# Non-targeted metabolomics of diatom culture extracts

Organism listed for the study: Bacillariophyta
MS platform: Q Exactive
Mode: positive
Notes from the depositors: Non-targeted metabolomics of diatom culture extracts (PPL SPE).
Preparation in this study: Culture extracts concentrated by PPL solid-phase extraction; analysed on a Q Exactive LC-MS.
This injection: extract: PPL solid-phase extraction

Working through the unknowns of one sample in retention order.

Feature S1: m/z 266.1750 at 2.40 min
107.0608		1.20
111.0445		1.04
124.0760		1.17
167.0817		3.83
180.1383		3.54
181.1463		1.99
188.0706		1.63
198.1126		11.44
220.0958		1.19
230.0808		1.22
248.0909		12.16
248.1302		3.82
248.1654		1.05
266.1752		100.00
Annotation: Ion formula C15H24NO3+; adduct and structure open. A better scan would help confirm this.

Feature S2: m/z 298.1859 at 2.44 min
87.0447		17.58 (C4H7O2+)
89.0603		33.01 (C4H9O2+)
103.0395		66.02 (C4H7O3+)
121.0863		24.41
131.0705		22.20 (C6H11O3+)
133.0861		43.14
147.0654		13.81 (C6H11O4+)
186.1128		8.80 (C9H16NO3+)
207.1228		55.08 (C9H19O5+)
235.1178		29.93 (C10H19O6+)
253.1284		100.00 (C10H21O7+)
275.0026		17.58
280.1191		10.63
280.1911		10.83
Annotation: Ion C12H28NO7+, likely [M+NH4]+ of C12H24O7; structure open.
Structure candidates for C12H24O7 [M+NH4]+, most likely first: CCOC(=O)COCCOCCOCCOCCO: 26% | other: 74%

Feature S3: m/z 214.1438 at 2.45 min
99.0445		12.68 (C5H7O2+)
110.0968		12.23 (C7H12N+)
119.0858		11.27 (C9H11+)
133.1013		6.12
136.1122		19.23 (C9H14N+)
142.0863		4.86 (C7H12NO2+)
154.1227		9.56 (C9H16NO+)
156.1020		100.00 (C8H14NO2+)
178.1225		3.62
196.0242		10.66
196.0956		3.75
196.1332		16.66 (C11H18NO2+)
214.1434		79.00 (C11H20NO3+ (precursor))
Annotation: Tentative composition C11H20NO3+. This spectrum alone may not be enough to confirm it.

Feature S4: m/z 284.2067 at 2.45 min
87.0446		5.02 (C4H7O2+)
89.0602		58.69 (C4H9O2+)
103.0394		18.91 (C4H7O3+)
103.0758		5.77 (C5H11O2+)
133.0861		54.83
151.0966		5.16 (C6H15O4+)
163.1118		4.55
164.1153		11.90
168.0742		3.58
177.1122		9.64
195.1230		4.36 (C8H19O5+)
221.1019		8.65
224.1365		9.96
239.1489		100.00 (C10H23O6+)
Annotation: Tentatively 3,6,9,12,15-Pentaoxaheptadecan-1-ol, CCOCCOCCOCCOCCOCCO (C12H26O6, [M+NH4]+).
Structure candidates for C12H26O6 [M+NH4]+, most likely first: 3,6,9,12,15-Pentaoxaheptadecan-1-ol, CCOCCOCCOCCOCCOCCO: 52% | other: 48%

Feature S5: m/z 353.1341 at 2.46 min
122.0716		12.70
168.0657		8.31 (C8H10NO3+)
234.1002		7.68 (C12H14N2O3+•)
241.0720		38.57
275.1020		11.00 (C14H15N2O4+)
289.1168		12.24
303.0973		15.34 (C15H15N2O5+)
307.1292		19.81 (C15H19N2O5+)
317.1124		20.67 (C16H17N2O5+)
321.1086		13.28 (C15H17N2O6+)
335.0867		22.28
335.1234		51.03 (C16H19N2O6+)
336.1087		10.85 (C16H18NO7+)
353.1338		100.00 (C16H21N2O7+ (precursor))
Annotation: Tentative composition C16H21N2O7+.

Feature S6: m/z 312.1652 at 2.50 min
87.0447		20.85 (C4H7O2+)
103.0395		74.12 (C4H7O3+)
103.0759		37.21 (C5H11O2+)
119.0707		19.27 (C5H11O3+)
147.0653		19.52 (C6H11O4+)
180.0883		26.54
191.0919		14.90 (C8H15O5+)
194.1038		53.01
221.1022		100.00 (C9H17O6+)
236.1143		27.14
266.1240		18.65 (C10H20NO7+)
267.1080		38.24 (C10H19O8+)
294.0552		19.74
294.0977		22.90
Annotation: Ion C12H26NO8+, likely [M+NH4]+ of C12H22O8; structure open.
Structure candidates for C12H22O8 [M+NH4]+, most likely first: CCOC(=O)COCCOCCOCCOCC(=O)O: 17% | other: 83%

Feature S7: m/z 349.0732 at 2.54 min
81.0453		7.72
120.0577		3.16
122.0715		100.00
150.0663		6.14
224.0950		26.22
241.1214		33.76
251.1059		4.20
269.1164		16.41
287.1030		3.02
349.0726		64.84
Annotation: Precursor loses SO3 to 269.1164. Fragments with one fitting formula: 122.0715 C6H8N3+. No confident formula. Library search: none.

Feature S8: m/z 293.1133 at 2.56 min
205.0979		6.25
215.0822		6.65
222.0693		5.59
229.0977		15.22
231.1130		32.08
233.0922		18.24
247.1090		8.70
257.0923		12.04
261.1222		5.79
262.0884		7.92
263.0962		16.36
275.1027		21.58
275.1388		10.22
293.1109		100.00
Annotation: Precursor loses H2O to 275.1027, 2 H2O to 257.0923, C2H4O2 to 233.0922, CH2O2 + H2O to 229.0977. Candidate ion formulas, none certain: C14H17N2O5+ 0.98. Top candidate: [M+H]+ of C14H16N2O5. Assuming C14H17N2O5+: assigned ions: 275.1027 C14H15N2O4+, 257.0923 C14H13N2O3+, 233.0922 C12H13N2O3+, 231.1130 C13H15N2O2+, 229.0977 C13H13N2O2+, 215.0822 C12H11N2O2+, 205.0979 C11H13N2O2+. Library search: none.

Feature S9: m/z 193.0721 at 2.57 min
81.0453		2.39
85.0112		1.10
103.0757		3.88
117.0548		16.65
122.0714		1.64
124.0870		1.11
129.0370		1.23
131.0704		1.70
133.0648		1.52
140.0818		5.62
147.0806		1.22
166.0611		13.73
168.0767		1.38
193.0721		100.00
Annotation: Tentative composition C8H9N4O2+. This spectrum alone may not be enough to confirm it.

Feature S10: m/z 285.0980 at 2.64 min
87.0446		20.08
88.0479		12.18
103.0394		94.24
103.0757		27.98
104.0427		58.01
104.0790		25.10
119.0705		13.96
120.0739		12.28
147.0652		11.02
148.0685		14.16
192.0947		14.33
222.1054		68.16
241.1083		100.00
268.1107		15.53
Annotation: Precursor loses CO2 to 241.1083. Fragments with one fitting formula: 147.0652 C6H11O4+, 119.0705 C5H11O3+, 103.0757 C5H11O2+, 103.0394 C4H7O3+. No confident formula. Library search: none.

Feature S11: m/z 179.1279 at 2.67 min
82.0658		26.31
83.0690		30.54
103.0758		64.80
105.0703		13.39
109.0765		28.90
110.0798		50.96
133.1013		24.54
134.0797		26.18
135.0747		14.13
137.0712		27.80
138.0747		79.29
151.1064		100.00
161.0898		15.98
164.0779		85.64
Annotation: Ion C8H19O4+, likely [M+H]+ of C8H18O4; structure open.

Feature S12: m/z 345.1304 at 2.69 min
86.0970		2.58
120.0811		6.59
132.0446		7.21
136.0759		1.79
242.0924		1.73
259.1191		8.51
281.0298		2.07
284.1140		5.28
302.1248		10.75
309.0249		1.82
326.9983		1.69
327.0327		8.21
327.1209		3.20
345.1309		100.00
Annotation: Precursor loses H2O to 327.1209, HNCO to 302.1248. Fragments with one fitting formula: 136.0759 C8H10NO+, 120.0811 C8H10N+. No confident formula. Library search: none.

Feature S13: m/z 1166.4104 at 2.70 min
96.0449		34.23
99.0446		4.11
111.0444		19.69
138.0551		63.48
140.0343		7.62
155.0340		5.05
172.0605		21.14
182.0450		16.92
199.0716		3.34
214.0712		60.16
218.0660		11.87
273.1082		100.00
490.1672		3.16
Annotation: Fragments with one fitting formula: 172.0605 C7H10NO4+, 155.0340 C7H7O4+, 140.0343 C6H6NO3+, 138.0551 C7H8NO2+, 111.0444 C6H7O2+. No confident formula. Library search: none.

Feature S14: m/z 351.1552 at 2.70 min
138.0551		14.10 (C7H8NO2+)
154.0501		10.44 (C7H8NO3+)
154.0864		51.17 (C8H12NO2+)
168.1021		25.98 (C9H14NO2+)
182.0450		8.86 (C8H8NO4+)
291.1331		8.29 (C15H19N2O4+)
297.1232		21.98 (C17H17N2O3+)
305.1493		12.19 (C16H21N2O4+)
315.0967		17.96
315.1335		10.48 (C17H19N2O4+)
319.1284		8.83 (C16H19N2O5+)
333.1071		26.32
333.1444		44.92 (C17H21N2O5+)
351.1549		100.00 (C17H23N2O6+ (precursor))
Annotation: Ion C17H23N2O6+, likely [M+H]+ of C17H22N2O6; structure open.
Structure candidates for C17H22N2O6 [M+H]+, most likely first: CCOC(=O)N1CCC(N2CC34C=CC(O3)C(C(=O)O)C4C2=O)CC1: 19% | NC1C2C(CC(=O)O)OCC=C3CN4CCC1(C(=O)C(=O)O)C4CC32: 3% | other: 78%

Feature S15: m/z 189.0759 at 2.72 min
79.0548		12.08 (C6H7+)
81.0341		35.69 (C5H5O+)
95.0496		6.92 (C6H7O+)
97.0652		14.72 (C6H9O+)
105.0702		3.73
107.0495		8.28 (C7H7O+)
125.0599		100.00 (C7H9O2+)
143.0703		58.20 (C7H11O3+)
161.0596		5.82
171.0652		22.75 (C8H11O4+)
189.0763		11.36 (C8H13O5+ (precursor))
Annotation: Ion C8H13O5+, likely [M+H]+ of C8H12O5; structure open.
